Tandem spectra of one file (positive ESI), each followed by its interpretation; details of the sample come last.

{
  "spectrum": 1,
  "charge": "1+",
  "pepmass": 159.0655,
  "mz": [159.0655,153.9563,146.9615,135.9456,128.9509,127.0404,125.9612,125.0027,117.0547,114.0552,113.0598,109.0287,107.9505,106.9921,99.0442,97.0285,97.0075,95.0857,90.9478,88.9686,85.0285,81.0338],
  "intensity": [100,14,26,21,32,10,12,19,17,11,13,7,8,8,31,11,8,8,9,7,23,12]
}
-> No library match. Formula: undetermined. By mass alone: 117.0547 C5H9O3+, 114.0552 C5H8NO2+, 113.0598 C6H9O2+, 99.0442 C5H7O2+, 97.0285 C5H5O2+, 85.0285 C4H5O2+, 81.0338 C5H5O+. tR 75 s.

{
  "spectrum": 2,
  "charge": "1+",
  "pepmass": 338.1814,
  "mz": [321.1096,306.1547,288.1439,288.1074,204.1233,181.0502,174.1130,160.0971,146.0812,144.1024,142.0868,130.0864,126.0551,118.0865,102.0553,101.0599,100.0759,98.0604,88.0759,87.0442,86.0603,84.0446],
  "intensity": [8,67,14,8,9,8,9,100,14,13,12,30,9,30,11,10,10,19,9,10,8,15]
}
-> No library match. Formula: undetermined. By mass alone: 174.1130 C8H16NO3+, 160.0971 C7H14NO3+, 146.0812 C6H12NO3+, 144.1024 C7H14NO2+, 142.0868 C7H12NO2+, 130.0864 C6H12NO2+, 126.0551 C6H8NO2+, 118.0865 C5H12NO2+, 102.0553 C4H8NO2+, 101.0599 C5H9O2+, 100.0759 C5H10NO+, 98.0604 C5H8NO+, 88.0759 C4H10NO+, 87.0442 C4H7O2+, 86.0603 C4H8NO+, 84.0446 C4H6NO+. Often a marker: 84.0446 (glutamate or glutamine fragment); isomers are possible. tR 75 s.

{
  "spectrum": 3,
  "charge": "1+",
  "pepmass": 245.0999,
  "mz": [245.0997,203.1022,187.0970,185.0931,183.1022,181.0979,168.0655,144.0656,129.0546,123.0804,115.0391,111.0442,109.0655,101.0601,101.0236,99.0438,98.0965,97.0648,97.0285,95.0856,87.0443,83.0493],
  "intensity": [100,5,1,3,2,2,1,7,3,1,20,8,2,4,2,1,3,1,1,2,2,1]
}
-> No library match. Formula: undetermined. By mass alone: 168.0655 C8H10NO3+, 123.0804 C8H11O+, 109.0655 C7H9O+, 101.0601 C5H9O2+, 99.0438 C5H7O2+, 98.0965 C6H12N+, 95.0856 C7H11+, 87.0443 C4H7O2+, 83.0493 C5H7O+. tR 77 s.

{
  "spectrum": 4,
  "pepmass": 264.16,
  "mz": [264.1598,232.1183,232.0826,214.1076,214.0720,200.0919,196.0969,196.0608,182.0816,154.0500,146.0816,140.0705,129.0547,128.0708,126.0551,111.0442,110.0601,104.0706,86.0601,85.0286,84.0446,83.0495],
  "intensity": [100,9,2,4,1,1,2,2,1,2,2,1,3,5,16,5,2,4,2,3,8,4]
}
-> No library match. Formula: undetermined. By mass alone: 154.0500 C7H8NO3+, 146.0816 C6H12NO3+, 140.0705 C7H10NO2+, 129.0547 C6H9O3+, 128.0708 C6H10NO2+, 126.0551 C6H8NO2+, 111.0442 C6H7O2+, 110.0601 C6H8NO+, 104.0706 C4H10NO2+, 86.0601 C4H8NO+, 85.0286 C4H5O2+, 84.0446 C4H6NO+, 83.0495 C5H7O+. Often a marker: 84.0446 (glutamate or glutamine fragment); isomers are possible. tR 78 s.

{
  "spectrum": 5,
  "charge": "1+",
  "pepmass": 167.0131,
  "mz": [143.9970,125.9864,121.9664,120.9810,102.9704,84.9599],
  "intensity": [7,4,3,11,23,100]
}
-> Likely inorganic or metal-containing ion. tR 79 s.

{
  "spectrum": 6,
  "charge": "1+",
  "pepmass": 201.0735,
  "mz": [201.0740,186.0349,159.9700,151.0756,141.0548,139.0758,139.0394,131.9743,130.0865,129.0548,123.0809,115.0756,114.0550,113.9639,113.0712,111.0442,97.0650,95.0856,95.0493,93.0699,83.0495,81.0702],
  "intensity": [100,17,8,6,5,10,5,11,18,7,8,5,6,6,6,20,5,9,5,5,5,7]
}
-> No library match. Formula: undetermined. By mass alone: 129.0548 C6H9O3+, 115.0756 C6H11O2+. tR 79 s.

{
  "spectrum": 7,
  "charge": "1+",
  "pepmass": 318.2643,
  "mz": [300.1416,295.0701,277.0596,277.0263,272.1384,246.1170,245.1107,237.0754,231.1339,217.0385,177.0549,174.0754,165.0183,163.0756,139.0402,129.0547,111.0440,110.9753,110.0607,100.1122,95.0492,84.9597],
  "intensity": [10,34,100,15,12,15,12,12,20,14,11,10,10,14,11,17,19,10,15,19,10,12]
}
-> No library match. Formula: undetermined. By mass alone: 111.0440 C6H7O2+, 110.0607 C6H8NO+, 100.1122 C6H14N+, 95.0492 C6H7O+. tR 80 s.

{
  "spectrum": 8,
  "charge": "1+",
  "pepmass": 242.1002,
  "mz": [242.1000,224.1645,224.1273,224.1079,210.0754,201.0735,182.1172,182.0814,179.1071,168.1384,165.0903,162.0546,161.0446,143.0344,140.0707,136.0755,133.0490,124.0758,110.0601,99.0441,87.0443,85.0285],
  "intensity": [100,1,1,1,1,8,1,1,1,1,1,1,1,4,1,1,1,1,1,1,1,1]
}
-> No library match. Formula: undetermined. By mass alone: 161.0446 C6H9O5+, 136.0755 C8H10NO+, 99.0441 C5H7O2+, 87.0443 C4H7O2+, 85.0285 C4H5O2+. tR 80 s.

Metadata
Source given for the study: environmental samples
Mass spectrometer: Q Exactive
Material: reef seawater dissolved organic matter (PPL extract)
Extract: solid-phase extraction (PPL)
Setting: coral reef, Moorea
Project: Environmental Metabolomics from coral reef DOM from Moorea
